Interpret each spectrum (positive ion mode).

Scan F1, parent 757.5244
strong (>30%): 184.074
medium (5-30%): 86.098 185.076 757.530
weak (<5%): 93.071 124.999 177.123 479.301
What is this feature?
Tentatively the lipid SM 39:9;O2 (C44H73N2O6P, [M+H]+). Confidence 0.55. RT = 24.2 min

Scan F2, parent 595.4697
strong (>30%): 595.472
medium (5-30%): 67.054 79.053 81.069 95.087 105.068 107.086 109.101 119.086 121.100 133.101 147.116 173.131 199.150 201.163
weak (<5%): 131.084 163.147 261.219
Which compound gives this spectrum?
Assigned ions: 147.116 C11H15+, 133.101 C10H13+, 121.100 C9H13+, 109.101 C8H13+. The ion is C39H63O4+. RT = 24.3 min

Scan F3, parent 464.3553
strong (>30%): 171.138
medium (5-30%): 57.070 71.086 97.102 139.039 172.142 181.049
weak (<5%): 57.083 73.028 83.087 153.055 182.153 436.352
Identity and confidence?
Main product ions: 182.153 C11H20NO+, 181.049 C9H9O4+, 171.138 C10H19O2+, 139.039 C7H7O3+, 71.086 C5H11+, 57.070 C4H9+. [M+NH4]+ of C24H46O7; best candidate, uncertain: Tetraethylene glycol di(2-ethylhexanoate), CCCCC(CC)C(=O)OCCOCCOCCOCCOC(=O)C(CC)CCCC. Confidence 0.61. RT = 24.3 min.
Possible structures for C24H46O7 [M+NH4]+ (probability): Tetraethylene glycol di(2-ethylhexanoate), CCCCC(CC)C(=O)OCCOCCOCCOCCOC(=O)C(CC)CCCC 61%; none of these 39%

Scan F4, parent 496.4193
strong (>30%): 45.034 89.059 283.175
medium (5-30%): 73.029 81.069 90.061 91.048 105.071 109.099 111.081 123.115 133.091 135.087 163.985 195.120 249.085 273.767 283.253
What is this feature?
Main product ions: 283.175 C12H27O7+, 81.069 C6H9+, 45.034 C2H5O+. Tentative composition C26H58NO7+. Confidence 0.58. RT = 24.4 min.
Possible structures for C26H54O7 [M+NH4]+ (probability): 3,6,9,12,15,18-Hexaoxadotriacontan-1-ol, CCCCCCCCCCCCCCOCCOCCOCCOCCOCCOCCO 21%; CCCCCCCOCCOCCOCCOCCOCCOCCOCCCCCCC 4%; CCCCCCCCCCOCCOCCOCCOCCOCCOCCOCCCC 3%; none of these 72%

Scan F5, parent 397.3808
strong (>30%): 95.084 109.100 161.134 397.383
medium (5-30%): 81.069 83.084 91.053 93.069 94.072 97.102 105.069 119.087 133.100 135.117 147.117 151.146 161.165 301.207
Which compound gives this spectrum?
Assigned ions: 147.117 C11H15+, 105.069 C8H9+, 95.084 C7H11+. Tentative composition C29H49+. RT = 24.4 min

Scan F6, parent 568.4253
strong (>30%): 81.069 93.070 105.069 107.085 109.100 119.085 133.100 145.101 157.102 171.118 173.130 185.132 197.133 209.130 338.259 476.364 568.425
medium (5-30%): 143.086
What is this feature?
Low-mass fragments fit 145.101 C11H13+, 119.085 C9H11+, 107.085 C8H11+, 105.069 C8H9+, 93.070 C7H9+. RT = 24.4 min

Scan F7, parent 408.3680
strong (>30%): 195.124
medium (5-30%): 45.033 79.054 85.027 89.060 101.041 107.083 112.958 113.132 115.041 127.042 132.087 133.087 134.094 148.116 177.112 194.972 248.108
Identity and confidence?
Tentative composition C22H50NO5+. A better scan would help confirm this. RT = 24.4 min

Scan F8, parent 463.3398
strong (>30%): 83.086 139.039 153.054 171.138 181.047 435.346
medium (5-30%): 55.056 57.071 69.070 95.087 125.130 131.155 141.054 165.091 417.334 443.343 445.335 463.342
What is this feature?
Mass differences fit CO to 435.346, CH2O2 to 417.334. Fragments: 435.346 C27H47O4+, 171.138 C10H19O2+, 165.091 C10H13O2+, 153.054 C8H9O3+, 139.039 C7H7O3+, 69.070 C5H9+. The ion is C28H47O5+. RT = 24.4 min

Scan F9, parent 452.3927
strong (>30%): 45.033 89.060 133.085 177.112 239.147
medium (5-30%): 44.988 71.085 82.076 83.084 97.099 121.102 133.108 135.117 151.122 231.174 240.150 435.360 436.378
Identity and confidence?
Tentative composition C24H54NO6+. A better scan would help confirm this. Confidence 0.77. RT = 24.6 min

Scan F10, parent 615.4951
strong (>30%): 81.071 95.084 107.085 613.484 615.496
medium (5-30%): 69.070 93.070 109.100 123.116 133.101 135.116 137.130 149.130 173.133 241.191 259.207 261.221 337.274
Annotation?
Assigned ions: 337.274 C21H37O3+, 135.116 C10H15+, 133.101 C10H13+, 123.116 C9H15+, 109.100 C8H13+, 107.085 C8H11+. Tentative composition C39H67O5+. Confidence 0.59. RT = 24.7 min

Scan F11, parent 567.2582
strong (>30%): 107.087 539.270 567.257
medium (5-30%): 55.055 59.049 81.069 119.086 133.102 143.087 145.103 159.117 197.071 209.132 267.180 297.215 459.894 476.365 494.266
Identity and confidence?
Low-mass fragments fit 159.117 C12H15+, 133.102 C10H13+, 119.086 C9H11+, 59.049 C3H7O+. RT = 24.7 min

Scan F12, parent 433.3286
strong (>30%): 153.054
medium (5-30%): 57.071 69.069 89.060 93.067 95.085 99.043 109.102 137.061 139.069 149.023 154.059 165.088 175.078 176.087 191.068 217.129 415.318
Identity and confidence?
Mass differences fit H2O to 415.318. The ion is C27H45O4+. A better scan would help confirm this. Confidence 0.92. RT = 24.7 min

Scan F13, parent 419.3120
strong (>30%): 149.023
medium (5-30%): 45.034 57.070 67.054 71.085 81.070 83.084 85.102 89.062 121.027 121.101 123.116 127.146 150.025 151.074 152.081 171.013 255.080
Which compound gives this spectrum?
Main product ions: 71.085 C5H11+, 57.070 C4H9+. Tentative composition C24H44NaO4+. RT = 24.7 min

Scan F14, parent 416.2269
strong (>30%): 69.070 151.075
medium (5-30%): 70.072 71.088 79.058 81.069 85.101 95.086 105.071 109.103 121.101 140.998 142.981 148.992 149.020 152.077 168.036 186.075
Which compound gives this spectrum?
Peaks explained: 151.075 C9H11O2+, 121.101 C9H13+, 105.071 C8H9+, 85.101 C6H13+, 81.069 C6H9+, 69.070 C5H9+. Tentative composition C20H34NO8+. Confidence 0.61. RT = 24.7 min

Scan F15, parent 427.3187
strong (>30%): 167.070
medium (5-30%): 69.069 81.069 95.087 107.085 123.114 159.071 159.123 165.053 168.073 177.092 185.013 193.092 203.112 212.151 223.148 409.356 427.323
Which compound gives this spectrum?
Fragments: 167.070 C9H11O3+, 107.085 C8H11+. Ion C28H43O3+, likely [M+H]+ of C28H42O3; structure open. Class: Prenol lipids. Confidence 0.76. RT = 24.8 min.
Possible structures for C28H42O3 [M+H]+ (probability): CC(C)=CCCC(C)=CCCC(C)=CCCC1(C)CCc2c(C)c(C)c(O)c(O)c2O1 14%; CC(C)=CCCC(C)=CCCC(C)=CCCC1(C)CCc2c(C)c(OO)cc(C)c2O1 13%; CC(C)=CCCC(C)=CCCC(C)=CCCC1(C)CCc2cc(OO)c(C)c(C)c2O1 11%; none of these 62%

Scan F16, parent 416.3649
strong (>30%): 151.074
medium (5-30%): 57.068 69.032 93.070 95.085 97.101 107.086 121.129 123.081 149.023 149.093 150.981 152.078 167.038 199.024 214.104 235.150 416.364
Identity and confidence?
Low-mass fragments fit 123.081 C8H11O+, 107.086 C8H11+, 97.101 C7H13+, 95.085 C7H11+, 93.070 C7H9+. RT = 24.9 min

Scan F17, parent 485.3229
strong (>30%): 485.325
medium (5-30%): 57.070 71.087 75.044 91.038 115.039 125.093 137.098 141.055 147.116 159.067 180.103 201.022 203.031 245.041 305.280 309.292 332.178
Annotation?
The ion is C28H46NaO5+. This ion alone may not settle the call. RT = 25.0 min

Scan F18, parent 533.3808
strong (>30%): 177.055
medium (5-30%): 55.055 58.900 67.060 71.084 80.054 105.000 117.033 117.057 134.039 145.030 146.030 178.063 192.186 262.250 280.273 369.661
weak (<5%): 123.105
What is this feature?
Tentative composition C32H53O6+. A better scan would help confirm this. Confidence 0.79. RT = 25.0 min.
Possible structures for C32H52O6 [M+H]+ (probability): COc1cc(C=CC(=O)OCCCCCCCCCCCCCCCCCCCCCC(=O)O)ccc1O 28%; none of these 72%

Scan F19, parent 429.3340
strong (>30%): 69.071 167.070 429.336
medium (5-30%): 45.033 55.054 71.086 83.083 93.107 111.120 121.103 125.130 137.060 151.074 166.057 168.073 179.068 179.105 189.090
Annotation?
The ion is C28H45O3+. A better scan would help confirm this. RT = 25.2 min

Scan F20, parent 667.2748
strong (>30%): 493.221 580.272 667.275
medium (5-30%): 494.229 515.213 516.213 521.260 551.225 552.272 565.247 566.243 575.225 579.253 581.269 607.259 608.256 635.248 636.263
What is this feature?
Mass differences fit CH4O to 635.248. Tentative composition C37H39N4O8+. The call may need more than this one scan. RT = 25.4 min

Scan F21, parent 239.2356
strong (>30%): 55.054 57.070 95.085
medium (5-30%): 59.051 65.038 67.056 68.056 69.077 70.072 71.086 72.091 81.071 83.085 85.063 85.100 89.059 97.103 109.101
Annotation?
The ion is C16H31O+. A better scan would help confirm this. Confidence 0.98. RT = 25.4 min.
Possible structures for C16H32O2 [M+H-H2O]+ (probability): Palmitic acid, CCCCCCCCCCCCCCCC(=O)O 12%; CCCCCCCCCCCC(=O)CCC(C)O (in silico) 6%; 1-hydroxyhexadecan-4-one, CCCCCCCCCCCCC(=O)CCCO 6%; 1-hydroxyhexadecan-5-one, CCCCCCCCCCCC(=O)CCCCO 5%; CCCCCCCCCCCCC(=O)CC(C)O (in silico) 3%; none of these 68%

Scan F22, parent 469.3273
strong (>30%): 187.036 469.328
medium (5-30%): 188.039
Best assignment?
Tentative composition C30H45O4+. A better scan would help confirm this. Much of the strong signal is not assigned to this ion. RT = 25.5 min

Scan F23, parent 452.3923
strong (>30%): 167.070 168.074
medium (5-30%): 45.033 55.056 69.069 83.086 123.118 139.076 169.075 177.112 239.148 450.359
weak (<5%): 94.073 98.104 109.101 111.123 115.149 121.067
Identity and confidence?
Low-mass fragments fit 83.086 C6H11+, 45.033 C2H5O+. RT = 25.6 min

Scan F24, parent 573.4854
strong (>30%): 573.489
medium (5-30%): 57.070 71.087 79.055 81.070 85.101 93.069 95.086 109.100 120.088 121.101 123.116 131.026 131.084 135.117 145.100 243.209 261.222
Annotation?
The ion is C37H65O4+. A better scan would help confirm this. RT = 25.6 min

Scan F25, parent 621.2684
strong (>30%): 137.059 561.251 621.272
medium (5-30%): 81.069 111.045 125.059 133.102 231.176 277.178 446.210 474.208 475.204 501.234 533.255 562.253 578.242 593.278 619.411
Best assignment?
Low-mass fragments fit 125.059 C7H9O2+, 81.069 C6H9+. RT = 25.7 min

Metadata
MS platform: Bruker Daltonics maXis series
Run type: pooled QC
Method: concentrated injection, positive mode
Data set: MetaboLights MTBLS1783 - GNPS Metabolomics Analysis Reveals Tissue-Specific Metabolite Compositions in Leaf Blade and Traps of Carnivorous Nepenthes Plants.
